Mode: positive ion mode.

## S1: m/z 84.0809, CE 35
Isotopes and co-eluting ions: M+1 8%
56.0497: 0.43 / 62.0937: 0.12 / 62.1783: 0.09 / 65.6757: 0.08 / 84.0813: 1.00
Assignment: Ion C5H10N+, likely [M+H]+ of C5H9N; structure open. A better scan would help confirm this. Eluted at 518 s.
Assigned peaks: m/z 84.0813 C5H10N+ precursor; m/z 56.0497 C3H6N+ (loss of C2H4)
Possible structures for C5H9N [M+H]+ (probability): Pentanenitrile, CCCCC#N, p=0.37; 2-Methylbutyronitrile, CCC(C)C#N, p=0.10; 2-methyl-1-azabicyclo[1.1.1]pentane, CC1C2CN1C2, p=0.09; other, p=0.44

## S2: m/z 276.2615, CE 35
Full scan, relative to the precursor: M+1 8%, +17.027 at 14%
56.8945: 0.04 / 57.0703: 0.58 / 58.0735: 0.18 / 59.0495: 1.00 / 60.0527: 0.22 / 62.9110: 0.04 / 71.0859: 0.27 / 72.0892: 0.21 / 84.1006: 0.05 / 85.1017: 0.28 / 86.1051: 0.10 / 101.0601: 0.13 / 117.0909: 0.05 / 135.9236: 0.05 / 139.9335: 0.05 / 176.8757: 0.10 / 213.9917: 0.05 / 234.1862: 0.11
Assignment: Ion C16H35O3+, likely [M+H]+ of C16H34O3; structure open. The selected precursor is its M+1 isotope peak. Eluted at 519 s.

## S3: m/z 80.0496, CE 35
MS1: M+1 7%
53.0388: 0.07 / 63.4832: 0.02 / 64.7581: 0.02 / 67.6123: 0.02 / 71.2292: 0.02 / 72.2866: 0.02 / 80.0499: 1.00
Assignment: Ion formula C5H6N+; adduct and structure open. A better scan would help confirm this. Eluted at 519 s.

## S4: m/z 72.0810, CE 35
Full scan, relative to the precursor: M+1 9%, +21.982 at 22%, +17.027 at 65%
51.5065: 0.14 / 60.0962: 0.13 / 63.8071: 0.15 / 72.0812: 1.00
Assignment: Ion formula C4H10N+; adduct and structure open. This ion alone may not settle the call. Eluted at 519 s.

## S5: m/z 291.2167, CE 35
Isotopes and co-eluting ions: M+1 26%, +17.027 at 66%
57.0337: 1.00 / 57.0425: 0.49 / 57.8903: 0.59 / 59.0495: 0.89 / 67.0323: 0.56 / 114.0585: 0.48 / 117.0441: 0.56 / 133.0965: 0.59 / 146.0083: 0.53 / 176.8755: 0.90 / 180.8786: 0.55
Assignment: Best ion formula, uncertain: C15H31O5+. Much of the strong signal is not assigned to this ion. Eluted at 519 s.

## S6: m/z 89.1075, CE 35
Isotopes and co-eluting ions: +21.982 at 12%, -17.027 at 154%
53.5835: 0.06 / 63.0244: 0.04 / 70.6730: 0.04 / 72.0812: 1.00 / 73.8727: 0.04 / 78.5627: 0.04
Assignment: Ion C4H13N2+, likely [M+H]+ of C4H12N2; structure open. Likely class: Organonitrogen compounds. Eluted at 520 s.
Assigned peaks: m/z 72.0812 C4H10N+ (loss of NH3)
Possible structures for C4H12N2 [M+H]+ (probability): Putrescine, NCCCCN, p=0.30; other, p=0.70

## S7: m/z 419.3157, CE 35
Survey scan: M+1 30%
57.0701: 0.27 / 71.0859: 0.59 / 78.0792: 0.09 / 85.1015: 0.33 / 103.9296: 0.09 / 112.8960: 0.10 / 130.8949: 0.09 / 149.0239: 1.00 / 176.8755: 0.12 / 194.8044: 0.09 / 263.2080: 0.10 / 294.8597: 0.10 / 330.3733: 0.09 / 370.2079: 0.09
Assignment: Ion C26H43O4+, likely [M+H]+ of C26H42O4; structure open. Likely class: Benzene and substituted derivatives. A better scan would help confirm this. Eluted at 521 s.
Assigned peaks: m/z 149.0239 C8H5O3+; m/z 85.1015 C6H13+; m/z 71.0859 C5H11+; m/z 57.0701 C4H9+
Possible structures for C26H42O4 [M+H]+ (probability): Diisononyl phthalate, CC(C)CCCCCCOC(=O)c1ccccc1C(=O)OCCCCCCC(C)C, p=0.30; Bis(3,5,5-trimethylhexyl) phthalate, CC(CCOC(=O)c1ccccc1C(=O)OCCC(C)CC(C)(C)C)CC(C)(C)C, p=0.06; Dinonyl phthalate, CCCCCCCCCOC(=O)c1ccccc1C(=O)OCCCCCCCCC, p=0.03; Octyl decyl phthalate, CCCCCCCCCCOC(=O)c1ccccc1C(=O)OCCCCCCCC, p=0.03; other, p=0.58

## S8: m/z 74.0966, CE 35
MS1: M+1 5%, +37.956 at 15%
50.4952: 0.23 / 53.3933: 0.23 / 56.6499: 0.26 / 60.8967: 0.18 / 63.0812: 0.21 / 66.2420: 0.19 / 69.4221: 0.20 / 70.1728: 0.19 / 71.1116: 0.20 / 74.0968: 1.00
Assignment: Best ion formula, uncertain: C4H12N+. A better scan would help confirm this. Much of the strong signal is not assigned to this ion. Eluted at 522 s.

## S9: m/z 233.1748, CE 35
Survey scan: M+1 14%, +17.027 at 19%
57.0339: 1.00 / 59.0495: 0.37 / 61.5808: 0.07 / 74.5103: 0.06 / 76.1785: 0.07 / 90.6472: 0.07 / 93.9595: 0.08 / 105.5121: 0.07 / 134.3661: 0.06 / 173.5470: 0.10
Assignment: Ion formula C12H25O4+; adduct and structure open. Eluted at 522 s.
Assigned peaks: m/z 59.0495 C3H7O+ (loss of C9H18O3); m/z 57.0339 C3H5O+ (loss of C9H20O3)
Possible structures (probability): CC=COCC(C)OCC(C)OCC(C)O as [M+H]+, p=0.05; Tetrapropylene glycol, CC(O)COC(C)COC(C)COC(C)CO as [M+H-H2O]+, p=0.05; 3-[3-(3-prop-2-enoxypropoxy)propoxy]propan-1-ol, C=CCOCCCOCCCOCCCO as [M+H]+, p=0.04; CC=COC(C)COCC(C)OCC(C)O as [M+H]+ (in silico), p=0.04; other, p=0.82

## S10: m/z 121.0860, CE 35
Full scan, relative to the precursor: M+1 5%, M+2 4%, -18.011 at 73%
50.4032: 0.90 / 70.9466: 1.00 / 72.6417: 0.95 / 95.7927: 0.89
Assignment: Ion formula C5H13O3+; adduct and structure open. This ion alone may not settle the call. Much of the strong signal is not assigned to this ion. Eluted at 522 s.

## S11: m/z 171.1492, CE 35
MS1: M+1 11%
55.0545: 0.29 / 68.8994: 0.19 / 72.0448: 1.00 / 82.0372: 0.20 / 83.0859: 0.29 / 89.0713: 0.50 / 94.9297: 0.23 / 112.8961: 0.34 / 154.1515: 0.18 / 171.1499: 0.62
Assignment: Tentatively 3-Cyclohexyl-1,1-dimethylurea, CN(C)C(=O)NC1CCCCC1 (C9H18N2O, [M+H]+). Eluted at 523 s.
Assigned peaks: m/z 171.1499 C9H19N2O+ precursor; m/z 89.0713 C3H9N2O+ (loss of C6H10); m/z 83.0859 C6H11+ (loss of C3H8N2O); m/z 72.0448 C3H6NO+ (loss of C6H13N); m/z 55.0545 C4H7+ (loss of C5H12N2O)
Possible structures for C9H18N2O [M+H]+ (probability): 3-Cyclohexyl-1,1-dimethylurea, CN(C)C(=O)NC1CCCCC1, p=0.60; N,N,4,4,6-pentamethyl-5,6-dihydro-1,3-oxazin-2-amine, CC1CC(C)(C)N=C(N(C)C)O1, p=0.05; other, p=0.35

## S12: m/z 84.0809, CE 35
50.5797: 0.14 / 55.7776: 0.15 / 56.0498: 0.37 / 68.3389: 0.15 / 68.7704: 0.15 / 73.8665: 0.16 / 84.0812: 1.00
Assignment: Ion formula C5H10N+; adduct and structure open. A better scan would help confirm this. Eluted at 523 s.

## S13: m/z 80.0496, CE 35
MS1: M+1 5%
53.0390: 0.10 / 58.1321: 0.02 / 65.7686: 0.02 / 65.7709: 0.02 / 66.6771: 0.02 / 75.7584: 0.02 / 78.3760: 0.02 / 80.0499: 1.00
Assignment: Ion formula C5H6N+; adduct and structure open. A better scan would help confirm this. Eluted at 524 s.

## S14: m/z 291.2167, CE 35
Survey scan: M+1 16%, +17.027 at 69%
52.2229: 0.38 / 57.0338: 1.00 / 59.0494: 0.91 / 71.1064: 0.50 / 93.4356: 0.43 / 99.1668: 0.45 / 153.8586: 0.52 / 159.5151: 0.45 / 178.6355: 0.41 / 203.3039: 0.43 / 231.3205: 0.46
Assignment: Ion formula C15H31O5+; adduct and structure open. Much of the strong signal is not assigned to this ion. Eluted at 525 s.

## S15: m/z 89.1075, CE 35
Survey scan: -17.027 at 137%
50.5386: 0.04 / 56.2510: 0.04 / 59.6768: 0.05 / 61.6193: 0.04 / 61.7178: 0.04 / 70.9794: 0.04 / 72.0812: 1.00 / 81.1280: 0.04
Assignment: Ion C4H13N2+, likely [M+H]+ of C4H12N2; structure open. Likely class: Organonitrogen compounds. Eluted at 525 s.
Assigned peaks: m/z 72.0812 C4H10N+ (loss of NH3)
Possible structures for C4H12N2 [M+H]+ (probability): Putrescine, NCCCCN, p=0.16; 1,1-Dimethylethylenediamine, CN(C)CCN, p=0.06; 3-aminopropyl(methanidyl)azanium, [CH2-][NH2+]CCCN, p=0.05; N-Ethylethylenediamine, CCNCCN, p=0.04; other, p=0.69

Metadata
Organism: Vibrio cholerae
Mass spectrometer: Thermo Fusion Orbitrap
Sample: material: bacterial cells; method: hilic pos; strain: N16961 background; sample source: Bacterial origin; factor: mutanat
Study: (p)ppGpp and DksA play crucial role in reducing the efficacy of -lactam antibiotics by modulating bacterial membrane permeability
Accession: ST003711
